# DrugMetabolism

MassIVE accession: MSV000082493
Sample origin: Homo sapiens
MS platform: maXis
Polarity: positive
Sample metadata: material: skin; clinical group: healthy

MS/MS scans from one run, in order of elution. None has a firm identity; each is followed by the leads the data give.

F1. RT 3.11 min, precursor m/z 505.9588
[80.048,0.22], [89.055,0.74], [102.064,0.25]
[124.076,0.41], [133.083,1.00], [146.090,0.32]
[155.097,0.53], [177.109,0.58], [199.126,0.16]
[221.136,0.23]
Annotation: Fragments with one fitting formula: 146.090 C5H12N3O2+, 124.076 C7H10NO+.

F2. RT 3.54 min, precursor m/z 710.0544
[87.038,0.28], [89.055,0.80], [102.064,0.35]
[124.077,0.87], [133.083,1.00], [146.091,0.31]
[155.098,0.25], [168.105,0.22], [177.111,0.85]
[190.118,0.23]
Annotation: Fragments with one fitting formula: 102.064 C3H8N3O+.

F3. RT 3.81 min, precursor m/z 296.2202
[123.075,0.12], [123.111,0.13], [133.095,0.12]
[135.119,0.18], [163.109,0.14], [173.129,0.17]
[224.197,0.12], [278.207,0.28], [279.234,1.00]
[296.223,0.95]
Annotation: Precursor loses H2O to 278.207.

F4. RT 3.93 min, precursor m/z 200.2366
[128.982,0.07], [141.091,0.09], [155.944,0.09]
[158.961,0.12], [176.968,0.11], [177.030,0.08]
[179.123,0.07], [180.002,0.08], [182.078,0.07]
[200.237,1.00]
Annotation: Ion formula probably C13H30N+.

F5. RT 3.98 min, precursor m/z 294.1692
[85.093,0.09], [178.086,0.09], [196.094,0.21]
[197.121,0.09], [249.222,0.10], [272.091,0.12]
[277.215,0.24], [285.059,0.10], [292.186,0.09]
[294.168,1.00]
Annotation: Ion formula probably C16H24NO4+. The call may need more than this one scan.

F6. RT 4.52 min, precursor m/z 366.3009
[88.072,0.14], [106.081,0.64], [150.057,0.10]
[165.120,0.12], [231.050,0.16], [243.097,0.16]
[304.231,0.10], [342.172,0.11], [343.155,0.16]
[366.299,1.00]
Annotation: Ion formula probably C22H40NO3+.

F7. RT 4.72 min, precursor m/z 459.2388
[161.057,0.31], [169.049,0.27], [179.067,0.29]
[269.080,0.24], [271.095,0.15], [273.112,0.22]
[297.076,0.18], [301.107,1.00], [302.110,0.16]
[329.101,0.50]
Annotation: Ion formula probably C26H35O7+. (p = 0.76).
Assigned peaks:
m/z 169.049 C8H9O4+
m/z 269.080 C16H13O4+
m/z 271.095 C16H15O4+
m/z 273.112 C16H17O4+
m/z 301.107 C17H17O5+
m/z 329.101 C18H17O6+

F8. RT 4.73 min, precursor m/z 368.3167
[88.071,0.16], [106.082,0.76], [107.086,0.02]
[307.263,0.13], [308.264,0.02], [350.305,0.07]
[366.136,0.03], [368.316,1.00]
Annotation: Ion formula probably C22H42NO3+.

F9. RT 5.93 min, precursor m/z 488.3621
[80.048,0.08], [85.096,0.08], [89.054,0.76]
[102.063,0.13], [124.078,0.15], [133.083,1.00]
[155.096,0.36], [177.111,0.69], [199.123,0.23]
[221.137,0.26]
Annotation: Ion formula probably C26H50NO7+. The call may need more than this one scan.

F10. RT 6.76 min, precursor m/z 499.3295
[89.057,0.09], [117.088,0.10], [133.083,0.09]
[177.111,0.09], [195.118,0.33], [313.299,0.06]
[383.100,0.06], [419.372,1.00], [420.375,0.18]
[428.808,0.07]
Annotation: Tentative formulas, best first: C24H53O6P2+ 0.13. Precursor loses SO3 to 419.372.

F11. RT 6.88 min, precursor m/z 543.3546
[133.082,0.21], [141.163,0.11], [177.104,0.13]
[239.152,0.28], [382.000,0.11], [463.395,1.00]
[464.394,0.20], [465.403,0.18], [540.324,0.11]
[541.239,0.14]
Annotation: Precursor loses SO3 to 463.395. Fragments with one fitting formula: 141.163 C10H21+.

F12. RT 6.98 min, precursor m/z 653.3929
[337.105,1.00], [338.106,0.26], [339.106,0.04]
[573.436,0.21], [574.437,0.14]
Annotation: Tentative formulas, best first: C32H63O9P2+ 0.14. Precursor loses SO3 to 573.436.
